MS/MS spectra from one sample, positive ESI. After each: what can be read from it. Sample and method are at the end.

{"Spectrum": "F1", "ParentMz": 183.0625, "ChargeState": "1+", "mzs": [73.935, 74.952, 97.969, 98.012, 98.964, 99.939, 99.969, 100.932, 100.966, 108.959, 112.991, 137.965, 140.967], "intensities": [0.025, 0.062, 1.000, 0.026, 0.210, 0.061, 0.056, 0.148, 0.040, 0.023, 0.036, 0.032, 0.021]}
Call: Likely inorganic or metal-containing ion. Estimated probability 0.80. RT = 428 s

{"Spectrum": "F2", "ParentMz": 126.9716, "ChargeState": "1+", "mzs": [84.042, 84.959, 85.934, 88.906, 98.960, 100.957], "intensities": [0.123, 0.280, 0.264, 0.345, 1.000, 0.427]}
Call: Likely inorganic or metal-containing ion. Estimated probability 0.65. RT = 431 s

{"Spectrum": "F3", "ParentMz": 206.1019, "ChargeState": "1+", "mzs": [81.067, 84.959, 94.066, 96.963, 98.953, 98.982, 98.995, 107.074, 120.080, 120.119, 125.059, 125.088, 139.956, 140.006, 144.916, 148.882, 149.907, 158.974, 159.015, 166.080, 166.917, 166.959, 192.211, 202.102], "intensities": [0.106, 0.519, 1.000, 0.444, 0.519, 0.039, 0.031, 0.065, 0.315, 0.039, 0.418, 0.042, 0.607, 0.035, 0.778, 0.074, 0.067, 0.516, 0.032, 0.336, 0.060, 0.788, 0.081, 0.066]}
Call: Low-mass fragments fit 94.066 C6H8N+. Formula: undetermined. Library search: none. RT = 431 s

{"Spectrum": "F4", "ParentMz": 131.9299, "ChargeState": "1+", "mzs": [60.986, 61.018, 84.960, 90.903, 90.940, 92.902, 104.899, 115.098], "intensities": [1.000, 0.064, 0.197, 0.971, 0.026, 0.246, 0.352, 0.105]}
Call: Likely inorganic or metal-containing ion. Estimated probability 0.65. RT = 434 s

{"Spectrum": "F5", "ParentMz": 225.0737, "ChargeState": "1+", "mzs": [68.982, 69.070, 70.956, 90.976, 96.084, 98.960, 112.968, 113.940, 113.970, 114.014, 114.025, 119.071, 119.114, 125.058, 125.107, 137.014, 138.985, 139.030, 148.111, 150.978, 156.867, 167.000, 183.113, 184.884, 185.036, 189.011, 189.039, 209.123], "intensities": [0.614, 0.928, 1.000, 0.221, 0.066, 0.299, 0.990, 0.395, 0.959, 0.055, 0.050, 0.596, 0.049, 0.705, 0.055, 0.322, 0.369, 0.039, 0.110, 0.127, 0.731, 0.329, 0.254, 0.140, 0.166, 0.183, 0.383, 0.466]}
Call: Low-mass fragments fit 119.071 C5H11O3+, 69.070 C5H9+. Formula: undetermined. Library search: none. RT = 434 s

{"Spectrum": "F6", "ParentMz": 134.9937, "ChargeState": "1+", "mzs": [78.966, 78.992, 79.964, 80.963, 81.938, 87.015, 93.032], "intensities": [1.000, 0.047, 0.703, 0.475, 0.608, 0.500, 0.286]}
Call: Likely inorganic or metal-containing ion. Estimated probability 0.65. RT = 440 s

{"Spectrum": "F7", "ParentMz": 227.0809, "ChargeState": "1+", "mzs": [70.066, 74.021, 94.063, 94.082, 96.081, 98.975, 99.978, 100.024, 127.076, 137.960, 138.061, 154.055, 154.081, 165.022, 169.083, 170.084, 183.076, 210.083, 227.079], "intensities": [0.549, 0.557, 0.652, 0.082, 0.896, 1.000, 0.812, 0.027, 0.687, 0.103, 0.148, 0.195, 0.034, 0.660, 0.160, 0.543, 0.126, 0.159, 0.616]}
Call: Low-mass fragments fit 96.081 C6H10N+, 70.066 C4H8N+. Formula: undetermined. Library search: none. RT = 445 s

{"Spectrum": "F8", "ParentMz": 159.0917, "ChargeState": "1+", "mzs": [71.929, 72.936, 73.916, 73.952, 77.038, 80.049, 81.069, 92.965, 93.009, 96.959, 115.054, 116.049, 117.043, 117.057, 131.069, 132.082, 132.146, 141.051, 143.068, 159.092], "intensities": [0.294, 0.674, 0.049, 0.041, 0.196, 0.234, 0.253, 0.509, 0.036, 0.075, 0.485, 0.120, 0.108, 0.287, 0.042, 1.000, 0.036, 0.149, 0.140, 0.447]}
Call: Ion C10H11N2+, likely [M+H]+ of C10H10N2; structure open. RT = 447 s

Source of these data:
Species: Homo sapiens
Instrument: 6540 Q-TOF LC/MS
Time: 16 h
Treatment: IL-12/IL-18 plus anti-CD3/CD28
Material: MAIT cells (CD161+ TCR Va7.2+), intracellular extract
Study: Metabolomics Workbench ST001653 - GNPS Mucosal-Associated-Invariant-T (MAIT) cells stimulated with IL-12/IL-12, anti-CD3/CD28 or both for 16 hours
